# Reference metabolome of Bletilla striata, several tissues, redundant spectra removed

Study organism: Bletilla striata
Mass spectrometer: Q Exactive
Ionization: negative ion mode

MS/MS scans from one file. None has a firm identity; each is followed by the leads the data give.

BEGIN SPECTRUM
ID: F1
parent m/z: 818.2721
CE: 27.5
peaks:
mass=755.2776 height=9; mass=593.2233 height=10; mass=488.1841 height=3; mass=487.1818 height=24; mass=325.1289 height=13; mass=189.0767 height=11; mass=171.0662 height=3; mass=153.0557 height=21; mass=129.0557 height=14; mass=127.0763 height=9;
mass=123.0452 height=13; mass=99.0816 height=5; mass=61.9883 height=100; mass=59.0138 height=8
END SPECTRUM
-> By mass alone: 153.0557 C8H9O3-, 129.0557 C6H9O3-, 127.0763 C7H11O2-, 123.0452 C7H7O2-, 59.0138 C2H3O2-.

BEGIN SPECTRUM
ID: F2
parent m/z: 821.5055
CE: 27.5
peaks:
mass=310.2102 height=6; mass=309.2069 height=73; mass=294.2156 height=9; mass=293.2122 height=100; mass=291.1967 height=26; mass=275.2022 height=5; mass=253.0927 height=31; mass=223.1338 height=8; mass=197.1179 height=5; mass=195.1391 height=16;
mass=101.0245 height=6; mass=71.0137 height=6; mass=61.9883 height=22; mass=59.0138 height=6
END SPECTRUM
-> By mass alone: 101.0245 C4H5O3-, 71.0137 C3H3O2-, 59.0138 C2H3O2-.

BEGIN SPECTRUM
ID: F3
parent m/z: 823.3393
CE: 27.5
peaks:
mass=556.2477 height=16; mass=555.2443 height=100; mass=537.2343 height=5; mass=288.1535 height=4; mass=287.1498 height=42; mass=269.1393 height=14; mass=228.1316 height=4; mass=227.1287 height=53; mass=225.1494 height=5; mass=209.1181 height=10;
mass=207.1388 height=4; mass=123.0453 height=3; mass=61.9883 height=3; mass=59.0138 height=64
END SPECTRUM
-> Main product ions: 537.2343 C27H37O11-, 227.1287 C12H19O4-, 225.1494 C13H21O3-, 209.1181 C12H17O3-, 59.0138 C2H3O2-. Best ion formula, uncertain: C40H55O18-.

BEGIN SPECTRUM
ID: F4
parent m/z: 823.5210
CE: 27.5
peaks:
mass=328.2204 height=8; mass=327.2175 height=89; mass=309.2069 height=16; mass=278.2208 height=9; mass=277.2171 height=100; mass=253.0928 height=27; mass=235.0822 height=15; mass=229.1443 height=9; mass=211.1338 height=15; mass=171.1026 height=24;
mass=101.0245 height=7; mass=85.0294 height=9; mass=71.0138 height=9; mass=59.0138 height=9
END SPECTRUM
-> By mass alone: 101.0245 C4H5O3-, 85.0294 C4H5O2-, 71.0138 C3H3O2-, 59.0138 C2H3O2-.

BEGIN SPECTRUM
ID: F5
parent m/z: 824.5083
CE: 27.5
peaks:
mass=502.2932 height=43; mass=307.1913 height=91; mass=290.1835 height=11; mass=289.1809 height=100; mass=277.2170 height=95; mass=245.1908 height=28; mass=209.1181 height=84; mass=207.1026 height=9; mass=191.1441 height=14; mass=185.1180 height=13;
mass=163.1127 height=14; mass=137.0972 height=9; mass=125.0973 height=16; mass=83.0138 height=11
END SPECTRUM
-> Fragments: 289.1809 C18H25O3-, 209.1181 C12H17O3-, 163.1127 C11H15O-, 125.0973 C8H13O-. C44H75NO11P-; most likely C44H76NO11P as [M-H]-. No structure assigned.
Structure candidates for C44H76NO11P [M-H]-, most likely first: CCC=CCC=CCC=CCCCCCCCC(=O)OCC(COP(=O)([O-])OCC[N+](C)(C)C)OC(=O)CC=CCC1C(O)CC(O)C1C=CC(O)CCCCC: 0.10 | CCC=CCC=CCC=CCCCCCCCC(=O)OC(COC(=O)CC=CCC1C(O)CC(O)C1C=CC(O)CCCCC)COP(=O)([O-])OCC[N+](C)(C)C: 0.04 | other: 0.86

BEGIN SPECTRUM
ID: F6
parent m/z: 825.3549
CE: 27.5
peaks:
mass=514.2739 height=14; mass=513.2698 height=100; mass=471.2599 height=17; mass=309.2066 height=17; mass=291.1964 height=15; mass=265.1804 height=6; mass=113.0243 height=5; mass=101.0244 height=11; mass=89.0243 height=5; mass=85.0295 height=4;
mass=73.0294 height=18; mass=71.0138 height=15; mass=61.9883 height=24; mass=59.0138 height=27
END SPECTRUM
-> Peaks explained: 101.0244 C4H5O3-, 73.0294 C3H5O2-, 71.0138 C3H3O2-, 59.0138 C2H3O2-. Best ion formula, uncertain: C40H57O18-.

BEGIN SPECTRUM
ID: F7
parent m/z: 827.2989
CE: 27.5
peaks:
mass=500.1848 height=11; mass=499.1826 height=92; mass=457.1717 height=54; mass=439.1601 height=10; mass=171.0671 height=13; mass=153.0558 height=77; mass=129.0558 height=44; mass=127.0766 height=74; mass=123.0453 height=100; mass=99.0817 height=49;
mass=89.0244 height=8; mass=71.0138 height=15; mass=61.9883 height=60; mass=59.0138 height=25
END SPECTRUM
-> Best ion formula, uncertain: C38H51O20-.

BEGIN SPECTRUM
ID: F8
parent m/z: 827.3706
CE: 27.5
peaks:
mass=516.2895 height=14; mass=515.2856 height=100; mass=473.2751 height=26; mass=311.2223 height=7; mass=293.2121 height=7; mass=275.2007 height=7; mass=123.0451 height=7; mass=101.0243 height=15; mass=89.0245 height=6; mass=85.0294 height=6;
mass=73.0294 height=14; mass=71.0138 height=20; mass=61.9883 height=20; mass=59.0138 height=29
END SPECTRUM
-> Fragments: 71.0138 C3H3O2-, 59.0138 C2H3O2-. Best ion formula, uncertain: C40H59O18-.

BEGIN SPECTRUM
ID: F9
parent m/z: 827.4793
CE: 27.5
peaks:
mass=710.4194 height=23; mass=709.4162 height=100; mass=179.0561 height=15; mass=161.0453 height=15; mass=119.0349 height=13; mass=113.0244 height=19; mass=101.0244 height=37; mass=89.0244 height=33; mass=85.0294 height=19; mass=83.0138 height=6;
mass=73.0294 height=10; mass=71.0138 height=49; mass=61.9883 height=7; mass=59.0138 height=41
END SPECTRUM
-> Peaks explained: 113.0244 C5H5O3-, 101.0244 C4H5O3-, 89.0244 C3H5O3-, 85.0294 C4H5O2-, 71.0138 C3H3O2-, 59.0138 C2H3O2-. Best ion formula, uncertain: C43H71O15-.

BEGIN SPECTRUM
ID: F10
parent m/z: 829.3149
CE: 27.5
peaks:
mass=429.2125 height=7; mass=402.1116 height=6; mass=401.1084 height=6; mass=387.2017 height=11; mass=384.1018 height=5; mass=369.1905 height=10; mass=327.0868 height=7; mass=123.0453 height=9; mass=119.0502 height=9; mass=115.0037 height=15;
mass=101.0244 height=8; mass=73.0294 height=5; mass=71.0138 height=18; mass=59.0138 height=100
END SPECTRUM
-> Fragments: 123.0453 C7H7O2-, 119.0502 C8H7O-, 115.0037 C4H3O4-, 101.0244 C4H5O3-, 71.0138 C3H3O2-, 59.0138 C2H3O2-. Best ion formula, uncertain: C38H53O20-.

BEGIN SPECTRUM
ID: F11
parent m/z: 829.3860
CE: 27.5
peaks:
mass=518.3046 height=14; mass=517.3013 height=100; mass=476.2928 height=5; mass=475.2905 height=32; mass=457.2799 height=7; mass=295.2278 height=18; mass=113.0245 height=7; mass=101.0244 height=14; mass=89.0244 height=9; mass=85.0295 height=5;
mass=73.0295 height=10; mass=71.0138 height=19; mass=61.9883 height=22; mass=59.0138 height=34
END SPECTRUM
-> Assigned ions: 295.2278 C18H31O3-, 101.0244 C4H5O3-, 71.0138 C3H3O2-, 59.0138 C2H3O2-. Best ion formula, uncertain: C40H61O18-.

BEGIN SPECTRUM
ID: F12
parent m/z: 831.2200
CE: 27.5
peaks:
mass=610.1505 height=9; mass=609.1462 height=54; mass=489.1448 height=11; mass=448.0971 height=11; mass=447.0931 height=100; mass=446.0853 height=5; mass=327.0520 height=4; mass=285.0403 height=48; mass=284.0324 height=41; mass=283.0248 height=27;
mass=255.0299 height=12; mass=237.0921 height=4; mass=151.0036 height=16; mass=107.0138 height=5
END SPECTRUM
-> Assigned ions: 609.1462 C27H29O16-, 327.0520 C17H11O7-, 237.0921 C16H13O2-. The ion is C35H43O23-.

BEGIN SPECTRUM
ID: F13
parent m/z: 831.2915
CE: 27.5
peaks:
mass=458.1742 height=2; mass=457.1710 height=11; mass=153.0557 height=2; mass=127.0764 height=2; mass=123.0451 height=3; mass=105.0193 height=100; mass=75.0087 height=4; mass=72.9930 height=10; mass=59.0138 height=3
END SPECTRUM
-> By mass alone: 105.0193 C3H5O4-, 72.9930 C2HO3-.

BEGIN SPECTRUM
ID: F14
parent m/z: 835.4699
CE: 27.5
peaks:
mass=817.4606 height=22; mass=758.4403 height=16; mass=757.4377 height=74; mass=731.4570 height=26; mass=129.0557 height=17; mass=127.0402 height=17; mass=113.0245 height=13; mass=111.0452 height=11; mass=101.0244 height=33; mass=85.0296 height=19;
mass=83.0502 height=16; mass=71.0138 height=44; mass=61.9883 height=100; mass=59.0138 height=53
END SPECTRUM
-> Losses from the precursor: H2O to 817.4606. Main product ions: 817.4606 C41H69O16-, 101.0244 C4H5O3-, 71.0138 C3H3O2-, 59.0138 C2H3O2-. Best ion formula, uncertain: C41H71O17-.

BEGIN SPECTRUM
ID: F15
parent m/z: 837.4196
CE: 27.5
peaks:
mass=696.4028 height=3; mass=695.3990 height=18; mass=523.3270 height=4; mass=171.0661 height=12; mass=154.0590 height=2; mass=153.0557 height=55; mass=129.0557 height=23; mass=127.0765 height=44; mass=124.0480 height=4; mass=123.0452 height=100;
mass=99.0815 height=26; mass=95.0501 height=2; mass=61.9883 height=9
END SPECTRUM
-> By mass alone: 153.0557 C8H9O3-, 129.0557 C6H9O3-, 127.0765 C7H11O2-, 123.0452 C7H7O2-, 99.0815 C6H11O-.

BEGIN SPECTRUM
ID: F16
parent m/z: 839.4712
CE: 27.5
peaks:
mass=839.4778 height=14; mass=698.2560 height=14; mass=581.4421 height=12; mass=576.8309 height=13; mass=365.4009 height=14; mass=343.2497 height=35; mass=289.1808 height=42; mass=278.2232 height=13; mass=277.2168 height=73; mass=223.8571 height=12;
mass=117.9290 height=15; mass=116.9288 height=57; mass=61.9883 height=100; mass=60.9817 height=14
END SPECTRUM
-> Best ion formula, uncertain: C44H72O13P-. Much of the strong signal is not assigned to this ion.

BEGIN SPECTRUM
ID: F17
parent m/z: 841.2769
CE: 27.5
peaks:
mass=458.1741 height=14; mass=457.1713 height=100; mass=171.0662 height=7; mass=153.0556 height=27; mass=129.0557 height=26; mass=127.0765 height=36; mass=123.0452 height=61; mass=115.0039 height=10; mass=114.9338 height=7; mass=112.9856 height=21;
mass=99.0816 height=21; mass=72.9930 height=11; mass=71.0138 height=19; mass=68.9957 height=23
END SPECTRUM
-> By mass alone: 129.0557 C6H9O3-, 127.0765 C7H11O2-, 123.0452 C7H7O2-, 115.0039 C4H3O4-, 99.0816 C6H11O-, 72.9930 C2HO3-, 71.0138 C3H3O2-.

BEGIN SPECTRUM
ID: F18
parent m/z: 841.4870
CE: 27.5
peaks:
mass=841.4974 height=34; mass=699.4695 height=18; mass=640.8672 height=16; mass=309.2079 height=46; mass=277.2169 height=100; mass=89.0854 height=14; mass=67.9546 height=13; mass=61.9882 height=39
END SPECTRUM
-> Best ion formula, uncertain: C44H74O13P-.

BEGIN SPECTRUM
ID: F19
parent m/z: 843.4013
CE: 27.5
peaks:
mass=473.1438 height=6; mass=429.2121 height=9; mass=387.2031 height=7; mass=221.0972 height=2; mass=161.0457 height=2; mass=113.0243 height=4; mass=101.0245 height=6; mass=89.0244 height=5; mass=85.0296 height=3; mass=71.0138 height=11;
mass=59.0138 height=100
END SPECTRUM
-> By mass alone: 101.0245 C4H5O3-, 89.0244 C3H5O3-, 71.0138 C3H3O2-, 59.0138 C2H3O2-. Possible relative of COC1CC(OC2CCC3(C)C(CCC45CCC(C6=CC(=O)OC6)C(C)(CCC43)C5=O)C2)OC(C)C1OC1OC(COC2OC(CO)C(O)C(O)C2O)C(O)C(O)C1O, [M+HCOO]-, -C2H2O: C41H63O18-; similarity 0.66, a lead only.

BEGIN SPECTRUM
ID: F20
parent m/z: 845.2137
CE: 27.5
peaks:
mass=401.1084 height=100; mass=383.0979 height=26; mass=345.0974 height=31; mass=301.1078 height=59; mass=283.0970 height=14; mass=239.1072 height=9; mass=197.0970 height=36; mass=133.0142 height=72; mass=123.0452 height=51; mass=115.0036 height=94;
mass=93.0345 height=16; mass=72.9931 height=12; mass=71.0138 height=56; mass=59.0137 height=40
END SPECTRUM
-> C39H41O21-; most likely C39H42O21 as [M-H]-. No structure assigned.

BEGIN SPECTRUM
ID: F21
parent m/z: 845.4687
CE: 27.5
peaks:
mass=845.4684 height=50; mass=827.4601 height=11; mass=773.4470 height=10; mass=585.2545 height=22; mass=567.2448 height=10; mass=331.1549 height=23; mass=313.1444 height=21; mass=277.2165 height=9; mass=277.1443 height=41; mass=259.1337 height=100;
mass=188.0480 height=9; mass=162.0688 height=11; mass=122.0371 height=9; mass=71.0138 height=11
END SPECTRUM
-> Losses from the precursor: H2O to 827.4601. By mass alone: 71.0138 C3H3O2-.

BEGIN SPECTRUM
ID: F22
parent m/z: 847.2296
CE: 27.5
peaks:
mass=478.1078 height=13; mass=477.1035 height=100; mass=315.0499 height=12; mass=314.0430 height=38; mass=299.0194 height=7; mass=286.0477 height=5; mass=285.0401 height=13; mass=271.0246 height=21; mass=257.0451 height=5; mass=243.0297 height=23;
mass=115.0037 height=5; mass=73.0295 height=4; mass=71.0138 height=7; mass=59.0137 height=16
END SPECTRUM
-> Main product ions: 243.0297 C13H7O5-, 59.0137 C2H3O2-. C39H43O21-; most likely C39H44O21 as [M-H]-. No structure assigned.

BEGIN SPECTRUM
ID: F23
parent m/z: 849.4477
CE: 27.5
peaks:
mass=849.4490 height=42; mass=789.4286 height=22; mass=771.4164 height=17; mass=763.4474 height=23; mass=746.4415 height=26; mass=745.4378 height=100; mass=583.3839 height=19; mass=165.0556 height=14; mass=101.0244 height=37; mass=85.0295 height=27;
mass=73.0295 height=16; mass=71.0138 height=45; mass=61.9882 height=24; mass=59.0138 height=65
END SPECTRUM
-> Losses from the precursor: C2H4O2 to 789.4286. By mass alone: 101.0244 C4H5O3-, 85.0295 C4H5O2-, 73.0295 C3H5O2-, 71.0138 C3H3O2-, 59.0138 C2H3O2-.

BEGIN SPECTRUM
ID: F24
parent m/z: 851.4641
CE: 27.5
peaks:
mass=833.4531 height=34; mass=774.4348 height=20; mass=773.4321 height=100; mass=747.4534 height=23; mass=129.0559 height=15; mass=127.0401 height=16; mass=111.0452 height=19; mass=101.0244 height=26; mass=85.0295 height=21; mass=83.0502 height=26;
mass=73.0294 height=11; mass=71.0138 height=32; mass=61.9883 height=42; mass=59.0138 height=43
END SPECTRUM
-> By mass alone: 129.0559 C6H9O3-, 127.0401 C6H7O3-, 111.0452 C6H7O2-, 101.0244 C4H5O3-, 85.0295 C4H5O2-, 83.0502 C5H7O-, 71.0138 C3H3O2-, 59.0138 C2H3O2-.

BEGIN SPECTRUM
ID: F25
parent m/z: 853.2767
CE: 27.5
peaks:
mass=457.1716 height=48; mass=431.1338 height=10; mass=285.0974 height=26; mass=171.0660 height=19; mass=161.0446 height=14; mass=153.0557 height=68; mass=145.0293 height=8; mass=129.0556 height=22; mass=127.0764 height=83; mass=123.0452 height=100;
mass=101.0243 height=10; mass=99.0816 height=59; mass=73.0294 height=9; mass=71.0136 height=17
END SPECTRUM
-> Fragment formulas: 153.0557 C8H9O3-, 127.0764 C7H11O2-, 123.0452 C7H7O2-, 99.0816 C6H11O-. C39H49O21-; most likely C37H46O19 as [M+CH3COO]-. No structure assigned.

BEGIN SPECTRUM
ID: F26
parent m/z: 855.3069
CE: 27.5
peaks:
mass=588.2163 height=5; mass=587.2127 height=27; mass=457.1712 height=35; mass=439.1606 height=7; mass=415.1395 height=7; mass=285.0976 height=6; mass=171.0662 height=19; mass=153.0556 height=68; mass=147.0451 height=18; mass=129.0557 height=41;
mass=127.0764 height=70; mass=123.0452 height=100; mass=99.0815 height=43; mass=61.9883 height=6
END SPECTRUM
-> By mass alone: 129.0557 C6H9O3-, 127.0764 C7H11O2-, 123.0452 C7H7O2-, 99.0815 C6H11O-.

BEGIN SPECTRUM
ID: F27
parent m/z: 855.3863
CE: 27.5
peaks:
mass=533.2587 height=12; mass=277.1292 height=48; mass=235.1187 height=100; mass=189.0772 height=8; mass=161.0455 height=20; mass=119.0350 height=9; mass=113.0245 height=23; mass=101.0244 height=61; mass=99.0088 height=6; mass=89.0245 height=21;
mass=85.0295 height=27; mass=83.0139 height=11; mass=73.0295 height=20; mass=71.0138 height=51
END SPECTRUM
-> By mass alone: 113.0245 C5H5O3-, 101.0244 C4H5O3-, 99.0088 C4H3O3-, 89.0245 C3H5O3-, 85.0295 C4H5O2-, 83.0139 C4H3O2-, 73.0295 C3H5O2-, 71.0138 C3H3O2-. Commonly read as 113.0245 (hexuronic acid or hexose fragment), 89.0245 (lactate), though other structures fit.

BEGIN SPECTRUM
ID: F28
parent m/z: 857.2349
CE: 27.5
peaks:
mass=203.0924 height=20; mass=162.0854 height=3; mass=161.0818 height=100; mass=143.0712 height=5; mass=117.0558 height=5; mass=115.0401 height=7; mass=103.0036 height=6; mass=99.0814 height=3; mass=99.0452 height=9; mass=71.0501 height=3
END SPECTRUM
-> By mass alone: 115.0401 C5H7O3-, 103.0036 C3H3O4-, 99.0452 C5H7O2-.

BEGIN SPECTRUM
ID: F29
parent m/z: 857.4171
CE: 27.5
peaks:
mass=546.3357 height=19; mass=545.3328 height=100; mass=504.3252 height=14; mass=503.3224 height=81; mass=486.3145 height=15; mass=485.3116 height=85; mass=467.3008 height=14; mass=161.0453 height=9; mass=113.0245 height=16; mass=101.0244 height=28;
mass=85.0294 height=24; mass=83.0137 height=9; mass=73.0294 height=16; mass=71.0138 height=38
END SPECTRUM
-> By mass alone: 113.0245 C5H5O3-, 101.0244 C4H5O3-, 85.0294 C4H5O2-, 83.0137 C4H3O2-, 73.0294 C3H5O2-, 71.0138 C3H3O2-. Commonly read as 113.0245 (hexuronic acid or hexose fragment), though other structures fit.
